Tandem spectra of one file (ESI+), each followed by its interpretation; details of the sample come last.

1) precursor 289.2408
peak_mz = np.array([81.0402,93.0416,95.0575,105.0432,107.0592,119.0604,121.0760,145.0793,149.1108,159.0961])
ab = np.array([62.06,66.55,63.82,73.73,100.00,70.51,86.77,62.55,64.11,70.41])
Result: No formula scored well. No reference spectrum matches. tR 7.7 min.

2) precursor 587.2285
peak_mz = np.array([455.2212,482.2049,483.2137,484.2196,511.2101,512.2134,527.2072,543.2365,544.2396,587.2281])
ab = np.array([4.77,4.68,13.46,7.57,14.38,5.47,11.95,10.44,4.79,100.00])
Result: Mass differences fit CO2 to 543.2365, C2H4O2 to 527.2072. Tentative formulas, best first: C26H39N2O11S+ (83% of fragment height). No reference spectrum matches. tR 7.7 min.

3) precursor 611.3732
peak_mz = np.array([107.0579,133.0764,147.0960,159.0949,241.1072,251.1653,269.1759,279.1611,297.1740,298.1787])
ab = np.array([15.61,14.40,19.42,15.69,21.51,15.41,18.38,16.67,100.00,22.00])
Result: No formula scored well. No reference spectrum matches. tR 7.8 min.

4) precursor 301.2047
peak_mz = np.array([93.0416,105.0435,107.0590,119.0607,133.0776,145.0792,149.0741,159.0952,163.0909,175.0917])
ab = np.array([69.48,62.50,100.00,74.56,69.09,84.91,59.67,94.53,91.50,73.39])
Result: No formula scored well. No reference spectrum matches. tR 7.9 min.

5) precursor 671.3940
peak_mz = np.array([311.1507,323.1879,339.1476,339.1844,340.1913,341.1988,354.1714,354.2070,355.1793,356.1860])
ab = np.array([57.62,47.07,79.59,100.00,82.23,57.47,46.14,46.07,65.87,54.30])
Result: Tentative formulas, best first: C34H59N2O9S+ (93% of fragment height). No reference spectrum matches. tR 7.9 min.

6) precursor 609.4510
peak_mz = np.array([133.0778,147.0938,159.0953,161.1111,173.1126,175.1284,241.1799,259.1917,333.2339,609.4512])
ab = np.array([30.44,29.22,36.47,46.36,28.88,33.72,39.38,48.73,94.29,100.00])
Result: No formula scored well. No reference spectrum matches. tR 8.0 min.

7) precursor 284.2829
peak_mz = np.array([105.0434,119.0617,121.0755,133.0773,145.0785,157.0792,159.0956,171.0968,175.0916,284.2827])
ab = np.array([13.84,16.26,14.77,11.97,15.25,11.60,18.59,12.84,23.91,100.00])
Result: No formula scored well. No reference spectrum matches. tR 8.0 min.

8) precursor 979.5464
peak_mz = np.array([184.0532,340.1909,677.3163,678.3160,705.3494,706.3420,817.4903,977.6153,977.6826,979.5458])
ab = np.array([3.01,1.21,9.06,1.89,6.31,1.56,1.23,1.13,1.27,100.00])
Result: Mass differences fit C6H10O5 to 817.4903. No formula scored well. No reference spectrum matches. tR 8.1 min.

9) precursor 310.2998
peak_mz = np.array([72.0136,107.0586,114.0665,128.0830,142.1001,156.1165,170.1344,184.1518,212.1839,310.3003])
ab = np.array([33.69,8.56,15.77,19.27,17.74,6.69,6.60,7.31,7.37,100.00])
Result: No formula scored well. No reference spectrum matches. tR 8.2 min.

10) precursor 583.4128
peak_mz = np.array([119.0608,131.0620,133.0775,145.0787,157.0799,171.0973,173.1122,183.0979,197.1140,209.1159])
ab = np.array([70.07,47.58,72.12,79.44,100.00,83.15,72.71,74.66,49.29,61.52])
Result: Low-mass fragments fit 119.0608 C7H7N2+. No formula scored well. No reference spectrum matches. tR 8.2 min.

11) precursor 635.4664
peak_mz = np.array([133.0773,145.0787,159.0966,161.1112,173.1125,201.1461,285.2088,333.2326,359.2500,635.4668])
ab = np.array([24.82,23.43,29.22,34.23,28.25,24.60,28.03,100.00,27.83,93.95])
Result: No formula scored well. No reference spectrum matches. tR 8.2 min.

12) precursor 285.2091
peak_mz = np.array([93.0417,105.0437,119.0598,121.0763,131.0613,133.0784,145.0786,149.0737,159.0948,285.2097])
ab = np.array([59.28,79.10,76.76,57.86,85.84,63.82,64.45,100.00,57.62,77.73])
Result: No formula scored well. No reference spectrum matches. tR 8.3 min.

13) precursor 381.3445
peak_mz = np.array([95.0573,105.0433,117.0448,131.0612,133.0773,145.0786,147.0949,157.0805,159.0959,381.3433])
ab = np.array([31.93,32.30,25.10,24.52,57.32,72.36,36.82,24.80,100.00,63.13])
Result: Low-mass fragments fit 117.0448 C7H5N2+. No formula scored well. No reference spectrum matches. tR 8.4 min.

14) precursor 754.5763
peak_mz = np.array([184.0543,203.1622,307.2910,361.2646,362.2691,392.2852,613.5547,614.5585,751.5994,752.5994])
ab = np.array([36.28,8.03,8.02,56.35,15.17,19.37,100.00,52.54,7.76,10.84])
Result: Mass differences fit C2H8NO4P to 613.5547. Best ion formula, uncertain: C43H81NO7P+. tR 8.5 min.

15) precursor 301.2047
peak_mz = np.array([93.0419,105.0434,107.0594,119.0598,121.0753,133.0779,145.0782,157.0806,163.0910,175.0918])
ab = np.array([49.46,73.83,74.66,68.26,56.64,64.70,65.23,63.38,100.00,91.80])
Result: No formula scored well. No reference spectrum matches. tR 8.5 min.

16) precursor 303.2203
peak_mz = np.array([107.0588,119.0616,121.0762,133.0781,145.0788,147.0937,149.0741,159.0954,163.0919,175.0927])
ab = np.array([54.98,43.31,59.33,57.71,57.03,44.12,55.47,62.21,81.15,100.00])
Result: No formula scored well. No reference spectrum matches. tR 8.6 min.

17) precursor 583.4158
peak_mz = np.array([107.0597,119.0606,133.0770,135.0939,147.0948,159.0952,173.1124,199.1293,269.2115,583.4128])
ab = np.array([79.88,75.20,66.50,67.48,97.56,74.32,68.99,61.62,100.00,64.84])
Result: Low-mass fragments fit 119.0606 C7H7N2+. No formula scored well. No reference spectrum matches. tR 8.6 min.

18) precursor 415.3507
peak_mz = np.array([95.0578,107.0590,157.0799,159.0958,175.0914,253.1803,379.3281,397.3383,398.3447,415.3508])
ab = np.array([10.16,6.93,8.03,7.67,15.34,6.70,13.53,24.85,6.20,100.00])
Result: Mass differences fit H2O to 397.3383, 2 H2O to 379.3281. No formula scored well. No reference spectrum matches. tR 8.6 min.

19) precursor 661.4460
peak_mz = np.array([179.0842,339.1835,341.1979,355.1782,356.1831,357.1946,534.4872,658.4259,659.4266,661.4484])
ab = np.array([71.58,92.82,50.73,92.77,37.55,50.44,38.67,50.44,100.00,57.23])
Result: No formula scored well. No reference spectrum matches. tR 8.7 min.

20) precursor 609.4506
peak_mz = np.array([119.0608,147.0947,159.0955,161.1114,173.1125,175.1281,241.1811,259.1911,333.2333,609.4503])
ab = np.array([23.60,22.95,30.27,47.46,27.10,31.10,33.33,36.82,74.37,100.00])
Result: Low-mass fragments fit 119.0608 C7H7N2+. No formula scored well. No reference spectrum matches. tR 8.7 min.

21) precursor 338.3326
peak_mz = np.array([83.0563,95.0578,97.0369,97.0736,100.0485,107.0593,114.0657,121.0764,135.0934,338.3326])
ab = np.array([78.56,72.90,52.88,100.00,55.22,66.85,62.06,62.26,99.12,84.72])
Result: Low-mass fragments fit 114.0657 C4H8N3O+. No formula scored well. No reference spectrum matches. tR 8.7 min.

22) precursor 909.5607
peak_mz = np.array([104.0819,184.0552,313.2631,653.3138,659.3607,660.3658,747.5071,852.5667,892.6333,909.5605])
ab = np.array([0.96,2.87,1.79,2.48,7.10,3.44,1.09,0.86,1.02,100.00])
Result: Mass differences fit C6H10O5 to 747.5071. Low-mass fragments fit 104.0819 C3H10N3O+. No formula scored well. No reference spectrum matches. tR 8.9 min.

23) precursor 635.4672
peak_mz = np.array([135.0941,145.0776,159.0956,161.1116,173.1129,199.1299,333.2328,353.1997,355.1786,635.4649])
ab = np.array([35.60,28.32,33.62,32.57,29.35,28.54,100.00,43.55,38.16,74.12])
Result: No formula scored well. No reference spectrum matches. tR 8.9 min.

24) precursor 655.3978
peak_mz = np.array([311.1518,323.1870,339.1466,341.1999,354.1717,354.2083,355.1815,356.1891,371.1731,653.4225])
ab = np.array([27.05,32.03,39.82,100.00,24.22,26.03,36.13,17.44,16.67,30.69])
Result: Best ion formula, uncertain: C40H56NaO6+. This spectrum alone may not be enough to confirm it. Some main peaks are unassigned, so the spectrum may be mixed. tR 9.1 min.

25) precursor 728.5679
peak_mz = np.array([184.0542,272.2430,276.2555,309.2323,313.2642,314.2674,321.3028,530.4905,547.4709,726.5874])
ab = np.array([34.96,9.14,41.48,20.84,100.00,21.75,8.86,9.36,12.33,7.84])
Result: Best ion formula, uncertain: C41H78NO9+. tR 9.3 min.

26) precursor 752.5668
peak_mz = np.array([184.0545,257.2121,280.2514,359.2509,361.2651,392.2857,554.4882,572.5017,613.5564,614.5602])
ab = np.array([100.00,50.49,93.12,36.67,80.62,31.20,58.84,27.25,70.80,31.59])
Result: Mass differences fit C6H12O6 to 572.5017. No formula scored well. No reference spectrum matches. tR 9.4 min.

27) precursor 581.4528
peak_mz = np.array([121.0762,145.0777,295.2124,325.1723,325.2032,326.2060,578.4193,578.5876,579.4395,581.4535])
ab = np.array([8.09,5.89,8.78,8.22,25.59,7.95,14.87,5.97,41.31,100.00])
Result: No formula scored well. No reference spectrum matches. tR 9.4 min.

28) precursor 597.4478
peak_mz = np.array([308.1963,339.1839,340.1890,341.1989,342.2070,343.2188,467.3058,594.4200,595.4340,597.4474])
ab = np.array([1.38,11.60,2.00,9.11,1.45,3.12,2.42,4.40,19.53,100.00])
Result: No formula scored well. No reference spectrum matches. tR 9.5 min.

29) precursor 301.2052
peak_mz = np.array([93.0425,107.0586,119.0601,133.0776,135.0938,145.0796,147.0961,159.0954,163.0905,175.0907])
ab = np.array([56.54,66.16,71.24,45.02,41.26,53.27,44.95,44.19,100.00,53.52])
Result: No formula scored well. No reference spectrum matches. tR 9.5 min.

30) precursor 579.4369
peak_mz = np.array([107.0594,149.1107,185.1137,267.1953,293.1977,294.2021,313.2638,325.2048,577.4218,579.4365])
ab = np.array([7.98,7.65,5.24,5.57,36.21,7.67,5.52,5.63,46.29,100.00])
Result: No formula scored well. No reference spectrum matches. tR 9.5 min.

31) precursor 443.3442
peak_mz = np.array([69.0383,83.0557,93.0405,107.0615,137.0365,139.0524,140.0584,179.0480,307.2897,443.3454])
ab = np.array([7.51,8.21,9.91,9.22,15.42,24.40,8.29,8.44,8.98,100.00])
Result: No formula scored well. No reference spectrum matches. tR 9.6 min.

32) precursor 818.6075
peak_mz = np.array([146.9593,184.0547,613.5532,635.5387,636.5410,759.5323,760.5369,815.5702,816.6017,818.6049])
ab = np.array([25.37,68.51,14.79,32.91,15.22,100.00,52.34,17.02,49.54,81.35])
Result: Mass differences fit C3H9N to 759.5323. No formula scored well. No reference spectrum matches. tR 9.6 min.

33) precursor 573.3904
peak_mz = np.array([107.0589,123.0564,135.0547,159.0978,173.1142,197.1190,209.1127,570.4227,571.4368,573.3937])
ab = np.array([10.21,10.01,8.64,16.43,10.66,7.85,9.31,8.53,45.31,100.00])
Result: No formula scored well. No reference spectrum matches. tR 9.7 min.

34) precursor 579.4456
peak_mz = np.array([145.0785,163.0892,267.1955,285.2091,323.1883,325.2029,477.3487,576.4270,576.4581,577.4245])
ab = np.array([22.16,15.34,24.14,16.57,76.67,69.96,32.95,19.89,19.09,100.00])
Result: No formula scored well. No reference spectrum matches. tR 9.8 min.

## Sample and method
Species: Sarcophyton glaucum
Acquired on: maXis
Genotype: clade D
Extract: dichloromethane-methanol (1:1)
Method: C18 reverse phase, ESI positive, maXis
Material: soft coral tissue, dried
Latitude and longitude as deposited: 7.70 N, 134.56 E
Project: Sarcophyton coral samples from Palau
Keywords: coral
